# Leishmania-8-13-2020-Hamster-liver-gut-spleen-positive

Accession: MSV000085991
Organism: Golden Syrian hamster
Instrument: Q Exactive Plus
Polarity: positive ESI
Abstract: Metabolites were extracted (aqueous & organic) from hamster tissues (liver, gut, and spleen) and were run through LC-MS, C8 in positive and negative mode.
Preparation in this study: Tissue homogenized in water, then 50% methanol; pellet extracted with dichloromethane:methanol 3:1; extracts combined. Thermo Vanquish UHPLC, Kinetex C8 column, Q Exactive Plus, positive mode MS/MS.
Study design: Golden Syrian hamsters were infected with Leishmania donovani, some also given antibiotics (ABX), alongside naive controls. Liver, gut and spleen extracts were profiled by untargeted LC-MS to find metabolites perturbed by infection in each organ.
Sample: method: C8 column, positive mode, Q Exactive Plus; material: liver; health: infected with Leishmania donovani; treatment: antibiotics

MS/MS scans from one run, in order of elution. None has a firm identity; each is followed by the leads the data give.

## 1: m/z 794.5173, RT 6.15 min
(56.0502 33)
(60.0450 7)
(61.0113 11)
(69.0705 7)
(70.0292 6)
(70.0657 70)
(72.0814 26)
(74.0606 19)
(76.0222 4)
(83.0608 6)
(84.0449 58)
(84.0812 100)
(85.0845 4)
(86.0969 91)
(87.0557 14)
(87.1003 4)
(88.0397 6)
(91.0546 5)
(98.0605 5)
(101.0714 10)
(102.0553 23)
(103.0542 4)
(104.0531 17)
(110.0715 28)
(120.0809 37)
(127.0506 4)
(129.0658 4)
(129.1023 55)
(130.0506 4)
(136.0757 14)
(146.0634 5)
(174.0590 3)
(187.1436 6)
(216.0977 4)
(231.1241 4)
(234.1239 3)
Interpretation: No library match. No confident formula. Small ions: 120.0809 C8H10N+, 110.0715 C5H8N3+, 102.0553 C4H8NO2+, 101.0714 C4H9N2O+, 91.0546 C7H7+, 88.0397 C3H6NO2+, 87.0557 C3H7N2O+, 86.0969 C5H12N+, 84.0812 C5H10N+, 84.0449 C4H6NO+, 83.0608 C4H7N2+, 74.0606 C3H8NO+, 72.0814 C4H10N+, 70.0657 C4H8N+, 70.0292 C3H4NO+, 69.0705 C5H9+, 60.0450 C2H6NO+, 56.0502 C3H6N+. Often a marker: 120.0809 (phenylalanine immonium), 110.0715 (histidine immonium), 86.0969 (leucine or isoleucine immonium); isomers are possible.

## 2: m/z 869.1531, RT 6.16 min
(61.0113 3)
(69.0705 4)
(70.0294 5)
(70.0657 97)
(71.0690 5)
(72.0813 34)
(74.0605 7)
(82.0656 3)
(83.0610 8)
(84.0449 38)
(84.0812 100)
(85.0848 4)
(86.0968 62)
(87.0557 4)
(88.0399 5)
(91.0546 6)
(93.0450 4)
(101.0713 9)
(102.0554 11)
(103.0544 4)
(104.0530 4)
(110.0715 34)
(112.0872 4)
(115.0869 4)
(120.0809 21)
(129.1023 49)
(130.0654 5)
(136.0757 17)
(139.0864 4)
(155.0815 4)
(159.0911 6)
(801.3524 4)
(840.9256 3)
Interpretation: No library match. No confident formula. Small ions: 120.0809 C8H10N+, 110.0715 C5H8N3+, 102.0554 C4H8NO2+, 101.0713 C4H9N2O+, 91.0546 C7H7+, 86.0968 C5H12N+, 84.0812 C5H10N+, 84.0449 C4H6NO+, 83.0610 C4H7N2+, 74.0605 C3H8NO+, 72.0813 C4H10N+, 70.0657 C4H8N+, 70.0294 C3H4NO+. Often a marker: 120.0809 (phenylalanine immonium), 110.0715 (histidine immonium), 86.0968 (leucine or isoleucine immonium); isomers are possible.

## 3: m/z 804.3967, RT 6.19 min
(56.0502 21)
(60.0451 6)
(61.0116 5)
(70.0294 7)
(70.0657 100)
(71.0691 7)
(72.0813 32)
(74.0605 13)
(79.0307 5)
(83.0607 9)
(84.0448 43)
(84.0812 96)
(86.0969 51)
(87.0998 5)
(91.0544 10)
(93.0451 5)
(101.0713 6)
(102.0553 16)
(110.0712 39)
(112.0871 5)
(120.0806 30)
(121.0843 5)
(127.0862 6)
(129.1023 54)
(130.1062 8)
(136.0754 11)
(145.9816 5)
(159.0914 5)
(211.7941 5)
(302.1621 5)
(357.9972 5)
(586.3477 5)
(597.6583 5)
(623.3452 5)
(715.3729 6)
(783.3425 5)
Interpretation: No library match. No confident formula. Small ions: 120.0806 C8H10N+, 110.0712 C5H8N3+, 102.0553 C4H8NO2+, 101.0713 C4H9N2O+, 93.0451 C5H5N2+, 91.0544 C7H7+, 86.0969 C5H12N+, 84.0812 C5H10N+, 84.0448 C4H6NO+, 83.0607 C4H7N2+, 74.0605 C3H8NO+, 72.0813 C4H10N+, 70.0657 C4H8N+, 70.0294 C3H4NO+, 60.0451 C2H6NO+, 56.0502 C3H6N+. Often a marker: 120.0806 (phenylalanine immonium), 110.0712 (histidine immonium), 86.0969 (leucine or isoleucine immonium); isomers are possible.

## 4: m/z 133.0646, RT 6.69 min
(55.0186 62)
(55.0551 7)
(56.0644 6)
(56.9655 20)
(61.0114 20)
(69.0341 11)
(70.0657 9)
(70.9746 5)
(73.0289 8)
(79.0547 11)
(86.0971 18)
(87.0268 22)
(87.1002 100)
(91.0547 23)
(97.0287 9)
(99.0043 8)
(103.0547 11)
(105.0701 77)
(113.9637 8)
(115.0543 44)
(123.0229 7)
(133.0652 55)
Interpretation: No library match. No confident formula. Neutral losses: H2O to 115.0543, CO to 105.0701, C2H2O to 91.0547, C6H6 to 55.0186. Small ions: 115.0543 C9H7+, 105.0701 C8H9+, 103.0547 C8H7+, 91.0547 C7H7+, 86.0971 C5H12N+, 79.0547 C6H7+, 70.0657 C4H8N+, 69.0341 C4H5O+, 55.0551 C4H7+, 55.0186 C3H3O+. Often a marker: 91.0547 (benzyl or tropylium), 86.0971 (leucine or isoleucine immonium); isomers are possible.

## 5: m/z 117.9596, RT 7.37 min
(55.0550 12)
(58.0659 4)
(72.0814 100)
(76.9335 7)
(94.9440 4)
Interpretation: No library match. No confident formula.
